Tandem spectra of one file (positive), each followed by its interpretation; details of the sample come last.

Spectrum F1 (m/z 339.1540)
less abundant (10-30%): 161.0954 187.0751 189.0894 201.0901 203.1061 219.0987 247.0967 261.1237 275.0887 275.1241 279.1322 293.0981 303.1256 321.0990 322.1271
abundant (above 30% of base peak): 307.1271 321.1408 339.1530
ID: Best ion formula, uncertain: C16H23N2O6+. (p = 0.89). It comes off at 4.5 min.
Fragment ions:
  161.0954 C11H13O+
  187.0751 C12H11O2+
  189.0894 C12H13O2+
  201.0901 C13H13O2+
  203.1061 C13H15O2+
  247.0967 C14H15O4+
  261.1237 C14H17N2O3+
  275.1241 C11H19N2O6+
  279.1322 C14H19N2O4+
  307.1271 C15H19N2O5+
  322.1271 C16H20NO6+
  339.1530 precursor

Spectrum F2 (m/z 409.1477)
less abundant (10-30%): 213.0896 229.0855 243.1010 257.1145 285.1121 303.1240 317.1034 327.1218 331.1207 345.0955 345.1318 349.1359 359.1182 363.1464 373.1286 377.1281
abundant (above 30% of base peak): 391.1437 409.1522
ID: Neutral losses: CH2O2 + H2O to 345.1318, C6H12O6 to 229.0855. It comes off at 4.8 min.

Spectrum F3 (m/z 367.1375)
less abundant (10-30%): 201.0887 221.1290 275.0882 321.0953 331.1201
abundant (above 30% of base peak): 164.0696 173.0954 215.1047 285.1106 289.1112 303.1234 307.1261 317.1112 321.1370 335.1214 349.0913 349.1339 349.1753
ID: Composition C18H23O8+; not identified further. A better scan would help confirm this. It comes off at 4.5 min.

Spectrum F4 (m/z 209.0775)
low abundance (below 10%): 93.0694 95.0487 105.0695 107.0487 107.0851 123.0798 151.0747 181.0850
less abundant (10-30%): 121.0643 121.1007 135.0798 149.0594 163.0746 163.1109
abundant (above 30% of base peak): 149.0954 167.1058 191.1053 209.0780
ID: Best ion formula, uncertain: C9H14NaO4+. Some main peaks are unassigned, so the spectrum may be mixed. It comes off at 4.8 min.

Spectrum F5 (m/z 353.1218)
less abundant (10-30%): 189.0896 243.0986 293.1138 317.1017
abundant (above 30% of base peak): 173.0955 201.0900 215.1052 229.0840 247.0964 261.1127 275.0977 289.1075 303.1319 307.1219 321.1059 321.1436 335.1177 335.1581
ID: Best ion formula, uncertain: C17H21O8+. It comes off at 4.5 min.

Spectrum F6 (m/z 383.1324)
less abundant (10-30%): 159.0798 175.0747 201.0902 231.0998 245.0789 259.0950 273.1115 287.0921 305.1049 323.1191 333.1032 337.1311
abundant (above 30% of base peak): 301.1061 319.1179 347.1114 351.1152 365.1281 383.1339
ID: Neutral losses: 2 H2O to 347.1114, CH2O2 + H2O to 319.1179. It comes off at 4.4 min.

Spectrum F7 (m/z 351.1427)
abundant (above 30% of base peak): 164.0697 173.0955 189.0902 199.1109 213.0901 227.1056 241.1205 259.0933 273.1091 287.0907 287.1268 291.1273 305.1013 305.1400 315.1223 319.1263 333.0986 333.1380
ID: Neutral losses: 2 H2O to 315.1223, C2H6O to 305.1013, CH2O2 + H2O to 287.1268, C6H10O5 to 189.0902. It comes off at 4.9 min.

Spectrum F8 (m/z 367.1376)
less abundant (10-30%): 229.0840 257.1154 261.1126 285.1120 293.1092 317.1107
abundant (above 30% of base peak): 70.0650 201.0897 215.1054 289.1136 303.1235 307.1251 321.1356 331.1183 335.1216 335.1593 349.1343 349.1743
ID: Low-mass fragments fit 70.0650 C4H8N+. Commonly read as 70.0650 (proline immonium), though other structures fit. It comes off at 4.6 min.

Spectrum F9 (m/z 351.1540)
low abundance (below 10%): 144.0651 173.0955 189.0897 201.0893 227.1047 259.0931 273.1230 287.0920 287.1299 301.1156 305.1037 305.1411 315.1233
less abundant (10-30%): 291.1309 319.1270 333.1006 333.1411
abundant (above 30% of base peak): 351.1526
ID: Composition C17H23N2O6+; not identified further. (p = 1.00). It comes off at 4.4 min.
Fragment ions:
  144.0651 C6H10NO3+
  173.0955 C12H13O+
  189.0897 C12H13O2+
  201.0893 C13H13O2+
  227.1047 C15H15O2+
  259.0931 C10H15N2O6+
  273.1230 C15H17N2O3+
  287.0920 C16H15O5+
  301.1156 C16H17N2O4+
  319.1270 C16H19N2O5+
  351.1526 precursor

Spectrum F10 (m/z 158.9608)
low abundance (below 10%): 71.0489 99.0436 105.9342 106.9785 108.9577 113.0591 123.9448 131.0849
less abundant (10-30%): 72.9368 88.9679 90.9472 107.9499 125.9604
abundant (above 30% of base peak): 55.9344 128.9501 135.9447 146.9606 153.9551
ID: Likely inorganic or metal-containing ion. (p = 0.80). It comes off at 4.5 min.

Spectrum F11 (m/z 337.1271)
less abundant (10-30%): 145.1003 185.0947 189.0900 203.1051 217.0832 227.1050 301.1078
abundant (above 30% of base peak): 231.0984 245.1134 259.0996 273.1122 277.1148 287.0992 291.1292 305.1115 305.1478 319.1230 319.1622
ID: Neutral losses: CH2O2 + H2O to 273.1122. Low-mass fragments fit 145.1003 C11H13+. It comes off at 4.6 min.

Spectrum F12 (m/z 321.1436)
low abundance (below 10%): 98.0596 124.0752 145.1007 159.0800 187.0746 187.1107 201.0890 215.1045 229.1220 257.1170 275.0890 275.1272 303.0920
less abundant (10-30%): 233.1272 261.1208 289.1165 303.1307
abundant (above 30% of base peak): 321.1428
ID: Likely formula C16H20N2O5 ([M+H]+, ion C16H21N2O5+). (p = 0.84). It comes off at 4.4 min.
Chance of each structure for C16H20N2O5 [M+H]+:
  CC1CCC2C(OC(=O)C23CCN=N3)C(C)(O)C12C=CC(=O)O2, p=0.18
  CC1CCC2C(OC(=O)C23CCN=N3)C2(C)OC(=O)C=CC12O, p=0.17
  none of these, p=0.65
Fragment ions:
  98.0596 C5H8NO+
  124.0752 C7H10NO+
  145.1007 C11H13+
  159.0800 C11H11O+
  187.0746 C12H11O2+
  187.1107 C13H15O+
  229.1220 C15H17O2+
  233.1272 C13H17N2O2+
  275.0890 C15H15O5+
  289.1165 C15H17N2O4+
  321.1428 precursor

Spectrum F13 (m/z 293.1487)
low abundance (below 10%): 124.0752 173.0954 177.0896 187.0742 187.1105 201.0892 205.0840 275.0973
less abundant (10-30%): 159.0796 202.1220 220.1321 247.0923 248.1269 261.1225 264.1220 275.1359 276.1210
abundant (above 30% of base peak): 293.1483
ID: Best ion formula, uncertain: C15H21N2O4+. (p = 0.84). It comes off at 4.8 min.
Fragment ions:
  124.0752 C7H10NO+
  159.0796 C11H11O+
  173.0954 C12H13O+
  177.0896 C11H13O2+
  187.0742 C12H11O2+
  187.1105 C13H15O+
  201.0892 C13H13O2+
  202.1220 C13H16NO+
  205.0840 C12H13O3+
  220.1321 C13H18NO2+
  248.1269 C14H18NO3+
  261.1225 C14H17N2O3+
  264.1220 C14H18NO4+
  276.1210 C15H18NO4+
  293.1483 precursor

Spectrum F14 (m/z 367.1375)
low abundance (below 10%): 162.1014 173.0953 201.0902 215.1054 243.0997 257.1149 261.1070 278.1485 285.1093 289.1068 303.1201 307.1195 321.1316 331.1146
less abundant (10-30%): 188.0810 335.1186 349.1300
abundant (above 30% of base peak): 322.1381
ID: Likely formula C18H22O8 ([M+H]+, ion C18H23O8+). (p = 0.80). It comes off at 4.8 min.
Chance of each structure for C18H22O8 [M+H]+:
  CC(O)C1OC(=O)CC2=C1C(O)C1OC(=O)C3(C)C(O)C4OC4C2(C)C13, p=0.08
  CC(O)c1oc(=O)cc2c1CC1OC(=O)C3(C)C(O)C(O)C(O)C2(C)C13 (in silico), p=0.03
  none of these, p=0.89
Fragment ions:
  173.0953 C12H13O+
  201.0902 C13H13O2+
  215.1054 C14H15O2+
  243.0997 C15H15O3+
  257.1149 C16H17O3+
  289.1068 C16H17O5+
  303.1201 C17H19O5+
  321.1316 C17H21O6+
  322.1381 C17H22O6+•
  331.1146 C18H19O6+

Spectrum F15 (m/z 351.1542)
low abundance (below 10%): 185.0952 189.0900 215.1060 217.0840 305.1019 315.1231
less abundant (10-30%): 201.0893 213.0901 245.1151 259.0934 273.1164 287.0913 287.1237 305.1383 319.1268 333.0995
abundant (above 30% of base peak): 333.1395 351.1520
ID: Composition C17H23N2O6+; not identified further. A better scan would help confirm this. (p = 0.96). It comes off at 4.6 min.
Fragment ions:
  185.0952 C13H13O+
  189.0900 C12H13O2+
  201.0893 C13H13O2+
  213.0901 C14H13O2+
  215.1060 C14H15O2+
  217.0840 C13H13O3+
  245.1151 C15H17O3+
  259.0934 C10H15N2O6+
  287.0913 C16H15O5+
  287.1237 C12H19N2O6+
  305.1019 C16H17O6+
  319.1268 C16H19N2O5+
  351.1520 precursor

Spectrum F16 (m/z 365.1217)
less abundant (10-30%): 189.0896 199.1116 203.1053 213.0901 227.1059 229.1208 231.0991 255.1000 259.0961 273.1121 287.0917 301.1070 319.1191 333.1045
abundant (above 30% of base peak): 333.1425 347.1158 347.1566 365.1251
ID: Probably not a sample metabolite as such: calcium adduct ion, CaC16H25N2O3S+. (p = 0.71). It comes off at 4.7 min.

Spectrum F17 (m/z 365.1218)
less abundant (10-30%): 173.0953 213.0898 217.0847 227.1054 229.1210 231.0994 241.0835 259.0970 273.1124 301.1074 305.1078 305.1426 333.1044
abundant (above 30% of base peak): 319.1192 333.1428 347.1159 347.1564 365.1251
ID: Probably not a sample metabolite as such: calcium adduct ion, CaC16H25N2O3S+. (p = 0.71). It comes off at 4.8 min.

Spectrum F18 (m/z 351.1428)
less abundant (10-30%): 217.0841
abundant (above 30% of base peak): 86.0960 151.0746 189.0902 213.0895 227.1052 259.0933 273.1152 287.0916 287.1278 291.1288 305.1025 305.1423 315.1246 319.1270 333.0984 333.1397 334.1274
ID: Neutral losses: C2H6O to 305.1025, CH2O2 + H2O to 287.1278, C6H10O5 to 189.0902. Low-mass fragments fit 86.0960 C5H12N+. Commonly read as 86.0960 (leucine or isoleucine immonium), though other structures fit. It comes off at 4.6 min.

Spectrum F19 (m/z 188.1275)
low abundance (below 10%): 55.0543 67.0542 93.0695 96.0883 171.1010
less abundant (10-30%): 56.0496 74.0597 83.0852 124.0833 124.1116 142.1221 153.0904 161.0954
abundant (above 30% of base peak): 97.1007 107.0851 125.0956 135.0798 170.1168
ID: [M+H]+ of C9H17NO3; best candidate, uncertain: 9-amino-9-oxononanoic acid, NC(=O)CCCCCCCC(=O)O. Class: Fatty Acyls. (p = 0.50). It comes off at 4.8 min.
Chance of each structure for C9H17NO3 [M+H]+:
  9-amino-9-oxononanoic acid, NC(=O)CCCCCCCC(=O)O, p=0.50
  8-amino-7-oxononanoic acid, CC(N)C(=O)CCCCCC(=O)O, p=0.07
  8-amino-2-methyl-8-oxooctanoic acid, CC(CCCCCC(N)=O)C(=O)O, p=0.05
  none of these, p=0.38
Fragment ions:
  55.0543 C4H7+
  56.0496 C3H6N+
  67.0542 C5H7+
  74.0597 C3H8NO+
  83.0852 C6H11+
  93.0695 C7H9+
  97.1007 C7H13+
  107.0851 C8H11+
  124.1116 C8H14N+
  125.0956 C8H13O+
  135.0798 C9H11O+
  142.1221 C8H16NO+
  153.0904 C9H13O2+
  170.1168 C9H16NO2+
  171.1010 C9H15O3+

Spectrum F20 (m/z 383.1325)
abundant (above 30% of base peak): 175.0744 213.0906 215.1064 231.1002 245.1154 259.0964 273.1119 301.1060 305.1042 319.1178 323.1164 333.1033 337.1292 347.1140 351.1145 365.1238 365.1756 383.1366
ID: Neutral losses: CH2O2 + H2O to 319.1178. It comes off at 4.6 min.

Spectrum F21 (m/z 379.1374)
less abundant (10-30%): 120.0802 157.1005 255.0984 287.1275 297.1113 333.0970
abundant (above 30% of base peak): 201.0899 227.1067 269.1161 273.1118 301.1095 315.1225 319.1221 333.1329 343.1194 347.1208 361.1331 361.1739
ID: Neutral losses: CH2O2 to 333.1329, C2H6O to 333.0970, CH2O2 + H2O to 315.1225. Low-mass fragments fit 157.1005 C12H13+, 120.0802 C8H10N+. Commonly read as 120.0802 (phenylalanine immonium), though other structures fit. It comes off at 4.6 min.

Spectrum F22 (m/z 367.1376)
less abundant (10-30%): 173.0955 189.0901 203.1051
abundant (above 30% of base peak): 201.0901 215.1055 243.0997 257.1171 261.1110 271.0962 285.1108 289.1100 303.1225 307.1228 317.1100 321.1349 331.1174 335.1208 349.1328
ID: Neutral losses: 2 H2O to 331.1174, CH2O2 + H2O to 303.1225. It comes off at 4.9 min.

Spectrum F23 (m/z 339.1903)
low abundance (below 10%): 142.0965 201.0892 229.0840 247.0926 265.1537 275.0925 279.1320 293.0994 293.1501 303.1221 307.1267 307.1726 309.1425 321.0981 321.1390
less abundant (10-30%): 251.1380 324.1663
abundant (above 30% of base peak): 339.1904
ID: Best ion formula, uncertain: C17H27N2O5+. A better scan would help confirm this. (p = 0.74). It comes off at 4.8 min.
Fragment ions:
  229.0840 C14H13O3+
  251.1380 C13H19N2O3+
  265.1537 C14H21N2O3+
  279.1320 C14H19N2O4+
  293.1501 C15H21N2O4+
  309.1425 C15H21N2O5+
  324.1663 C16H24N2O5+•
  339.1904 precursor

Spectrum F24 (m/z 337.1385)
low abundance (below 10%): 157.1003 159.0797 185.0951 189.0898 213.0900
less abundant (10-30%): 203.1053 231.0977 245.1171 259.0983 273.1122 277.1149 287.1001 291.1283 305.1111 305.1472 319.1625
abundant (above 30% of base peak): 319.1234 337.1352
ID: Neutral losses: CH4O to 305.1111. Low-mass fragments fit 157.1003 C12H13+. It comes off at 4.6 min.

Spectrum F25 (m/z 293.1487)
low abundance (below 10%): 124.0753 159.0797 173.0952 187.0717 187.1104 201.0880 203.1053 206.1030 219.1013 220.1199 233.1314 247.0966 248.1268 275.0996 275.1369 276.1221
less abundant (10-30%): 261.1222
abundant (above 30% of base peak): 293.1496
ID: Likely formula C15H20N2O4 ([M+H]+, ion C15H21N2O4+). (p = 0.81). It comes off at 4.5 min.
Fragment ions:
  124.0753 C7H10NO+
  159.0797 C11H11O+
  173.0952 C12H13O+
  187.0717 C7H11N2O4+
  187.1104 C13H15O+
  203.1053 C13H15O2+
  219.1013 C13H15O3+
  220.1199 C12H16N2O2+•
  247.0966 C14H15O4+
  248.1268 C14H18NO3+
  261.1222 C14H17N2O3+
  275.1369 C15H19N2O3+
  276.1221 C15H18NO4+
  293.1496 precursor

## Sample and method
Source given for the study: environmental samples
Sample metadata: method: laboratory 16; material: marine dissolved organic matter, PPL extract; extract: PPL solid-phase extraction
Project: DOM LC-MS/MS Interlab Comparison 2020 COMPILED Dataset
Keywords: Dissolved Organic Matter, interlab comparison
